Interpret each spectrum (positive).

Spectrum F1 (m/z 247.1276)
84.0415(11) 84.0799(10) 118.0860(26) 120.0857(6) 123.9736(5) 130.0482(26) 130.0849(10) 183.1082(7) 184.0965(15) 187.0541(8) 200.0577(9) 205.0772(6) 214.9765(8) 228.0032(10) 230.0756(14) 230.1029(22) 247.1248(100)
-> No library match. No formula scored well. Precursor loses C5H7NO3 to 118.0860. Small ions: 118.0860 C5H12NO2+, 84.0799 C5H10N+. Commonly read as 84.0799 (lysine or pipecolate immonium), though other structures fit. Elutes at 36 s.

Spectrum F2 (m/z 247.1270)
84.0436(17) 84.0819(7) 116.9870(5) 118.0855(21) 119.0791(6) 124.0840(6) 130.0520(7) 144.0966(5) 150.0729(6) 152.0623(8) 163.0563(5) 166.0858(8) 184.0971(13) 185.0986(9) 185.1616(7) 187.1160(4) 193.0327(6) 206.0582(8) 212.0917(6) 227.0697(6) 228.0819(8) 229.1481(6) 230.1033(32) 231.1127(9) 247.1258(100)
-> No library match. No formula scored well. Small ions: 118.0855 C5H12NO2+, 84.0436 C4H6NO+. Commonly read as 84.0436 (glutamate or glutamine fragment), though other structures fit. Elutes at 37 s.

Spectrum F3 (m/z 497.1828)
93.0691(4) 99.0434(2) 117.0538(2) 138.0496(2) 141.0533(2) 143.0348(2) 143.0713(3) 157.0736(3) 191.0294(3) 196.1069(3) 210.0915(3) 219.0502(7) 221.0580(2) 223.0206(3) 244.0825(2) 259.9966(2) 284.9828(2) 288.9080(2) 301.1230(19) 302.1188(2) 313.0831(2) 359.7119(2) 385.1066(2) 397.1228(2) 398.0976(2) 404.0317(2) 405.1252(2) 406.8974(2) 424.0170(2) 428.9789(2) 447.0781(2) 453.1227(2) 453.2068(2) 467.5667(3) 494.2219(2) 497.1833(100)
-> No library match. No formula scored well. Small ions: 117.0538 C5H9O3+, 93.0691 C7H9+. Elutes at 38 s.

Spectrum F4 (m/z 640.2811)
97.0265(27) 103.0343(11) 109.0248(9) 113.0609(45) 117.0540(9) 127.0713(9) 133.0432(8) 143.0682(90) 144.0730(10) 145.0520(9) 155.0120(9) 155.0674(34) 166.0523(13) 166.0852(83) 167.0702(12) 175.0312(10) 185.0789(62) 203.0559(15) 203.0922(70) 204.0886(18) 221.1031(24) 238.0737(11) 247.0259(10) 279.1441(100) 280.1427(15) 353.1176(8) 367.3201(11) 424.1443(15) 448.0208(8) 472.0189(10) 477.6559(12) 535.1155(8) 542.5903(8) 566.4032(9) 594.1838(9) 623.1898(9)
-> Best ion formula, uncertain: C27H46NO16+. A better scan would help confirm this. Elutes at 39 s.

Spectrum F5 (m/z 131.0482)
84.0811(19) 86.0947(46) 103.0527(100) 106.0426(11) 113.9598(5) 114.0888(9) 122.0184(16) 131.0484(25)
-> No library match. No formula scored well. Precursor loses CO to 103.0527. Small ions: 84.0811 C5H10N+. Commonly read as 84.0811 (lysine or pipecolate immonium), though other structures fit. Elutes at 41 s.

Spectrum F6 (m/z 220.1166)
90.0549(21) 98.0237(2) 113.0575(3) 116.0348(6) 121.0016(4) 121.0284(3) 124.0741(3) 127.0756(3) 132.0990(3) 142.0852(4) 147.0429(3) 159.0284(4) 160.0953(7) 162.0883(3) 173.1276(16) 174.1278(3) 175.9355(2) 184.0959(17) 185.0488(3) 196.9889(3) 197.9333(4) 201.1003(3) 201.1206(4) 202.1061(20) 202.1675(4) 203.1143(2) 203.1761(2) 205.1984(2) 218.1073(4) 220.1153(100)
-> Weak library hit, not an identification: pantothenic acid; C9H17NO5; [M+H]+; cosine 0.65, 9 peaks. Formula candidates: C9H18NO5+ (44% of fragment height). If right, neutral C9H17NO5, [M+H]+. Precursor loses H2O to 202.1061, 2 H2O to 184.0959, C2H4O2 to 160.0953. Small ions: 116.0348 C4H6NO3+, 90.0549 C3H8NO2+. Elutes at 48 s.

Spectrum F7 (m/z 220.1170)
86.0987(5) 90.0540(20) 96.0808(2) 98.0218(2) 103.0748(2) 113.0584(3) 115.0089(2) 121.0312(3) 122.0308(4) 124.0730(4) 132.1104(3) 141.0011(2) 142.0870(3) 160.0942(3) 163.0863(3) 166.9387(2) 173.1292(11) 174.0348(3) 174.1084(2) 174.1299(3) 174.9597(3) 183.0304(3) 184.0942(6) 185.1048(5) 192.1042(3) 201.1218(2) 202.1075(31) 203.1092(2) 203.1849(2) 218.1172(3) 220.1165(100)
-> Tentatively pantothenic acid, CC(C)(CO)C(O)C(=O)NCCC(=O)O (C9H17NO5, [M+H]+). Estimated probability 0.58. Elutes at 48 s.
Possible structures for C9H17NO5 [M+H]+ (probability): pantothenic acid, CC(C)(CO)C(O)C(=O)NCCC(=O)O 0.58; none of these 0.42

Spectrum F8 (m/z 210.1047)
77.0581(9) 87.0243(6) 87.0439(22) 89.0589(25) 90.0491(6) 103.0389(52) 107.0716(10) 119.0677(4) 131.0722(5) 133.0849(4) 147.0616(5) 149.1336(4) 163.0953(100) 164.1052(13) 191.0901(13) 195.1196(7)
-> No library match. No formula scored well. Elutes at 49 s.

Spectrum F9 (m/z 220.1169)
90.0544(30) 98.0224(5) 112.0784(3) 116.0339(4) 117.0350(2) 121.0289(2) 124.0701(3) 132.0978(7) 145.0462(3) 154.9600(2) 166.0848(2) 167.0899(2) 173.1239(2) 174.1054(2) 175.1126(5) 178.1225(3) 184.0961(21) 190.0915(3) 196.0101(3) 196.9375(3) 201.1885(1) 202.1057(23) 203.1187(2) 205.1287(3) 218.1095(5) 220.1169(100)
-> Tentatively pantothenic acid, CC(C)(CO)C(O)C(=O)NCCC(=O)O or a related isomer (C9H17NO5, [M+H]+). A better scan would help confirm this. Estimated probability 0.60. Elutes at 49 s.
Possible structures for C9H17NO5 [M+H]+ (probability): pantothenic acid, CC(C)(CO)C(O)C(=O)NCCC(=O)O 0.39; none of these 0.61

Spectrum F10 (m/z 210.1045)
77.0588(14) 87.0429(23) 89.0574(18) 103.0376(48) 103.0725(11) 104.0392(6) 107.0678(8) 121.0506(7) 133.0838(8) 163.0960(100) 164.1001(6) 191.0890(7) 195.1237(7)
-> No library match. No formula scored well. Elutes at 50 s.

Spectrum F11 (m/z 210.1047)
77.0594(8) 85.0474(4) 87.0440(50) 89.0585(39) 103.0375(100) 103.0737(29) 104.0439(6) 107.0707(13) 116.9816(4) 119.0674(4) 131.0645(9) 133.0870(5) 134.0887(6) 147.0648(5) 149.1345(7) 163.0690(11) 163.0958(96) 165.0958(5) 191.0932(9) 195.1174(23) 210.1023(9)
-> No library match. No formula scored well. Elutes at 51 s.

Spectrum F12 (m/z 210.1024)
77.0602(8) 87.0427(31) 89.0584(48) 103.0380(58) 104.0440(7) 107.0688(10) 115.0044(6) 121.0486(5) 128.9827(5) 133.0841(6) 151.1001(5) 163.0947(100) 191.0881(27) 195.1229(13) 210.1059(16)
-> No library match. No formula scored well. Small ions: 77.0602 C3H9O2+. Elutes at 53 s.

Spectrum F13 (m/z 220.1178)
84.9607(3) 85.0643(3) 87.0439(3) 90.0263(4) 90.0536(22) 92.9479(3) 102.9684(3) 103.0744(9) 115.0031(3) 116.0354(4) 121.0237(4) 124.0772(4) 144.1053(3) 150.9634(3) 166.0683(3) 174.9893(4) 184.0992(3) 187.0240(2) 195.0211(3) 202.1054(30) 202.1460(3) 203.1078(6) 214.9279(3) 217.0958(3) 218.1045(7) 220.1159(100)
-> Ion formula C9H18NO5+; adduct and structure open. A better scan would help confirm this. Elutes at 54 s.

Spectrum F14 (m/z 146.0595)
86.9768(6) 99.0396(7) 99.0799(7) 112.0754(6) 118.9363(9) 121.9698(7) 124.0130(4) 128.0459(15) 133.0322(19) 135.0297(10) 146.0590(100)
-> Best ion formula, uncertain: C9H8NO+. Elutes at 55 s.

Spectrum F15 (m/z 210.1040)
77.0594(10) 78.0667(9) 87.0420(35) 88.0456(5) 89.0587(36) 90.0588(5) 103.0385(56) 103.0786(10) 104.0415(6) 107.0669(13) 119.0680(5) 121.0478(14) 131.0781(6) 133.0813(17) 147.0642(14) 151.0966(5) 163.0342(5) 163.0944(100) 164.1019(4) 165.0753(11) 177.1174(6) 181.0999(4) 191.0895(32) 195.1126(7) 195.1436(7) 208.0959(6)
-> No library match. No formula scored well. Elutes at 55 s.

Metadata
Source: Homo sapiens
Mass spectrometer: maXis
Study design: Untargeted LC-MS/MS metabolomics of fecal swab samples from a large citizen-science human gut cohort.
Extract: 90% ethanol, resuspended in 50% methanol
Material: feces
Data set: AmericanGut3K dataset
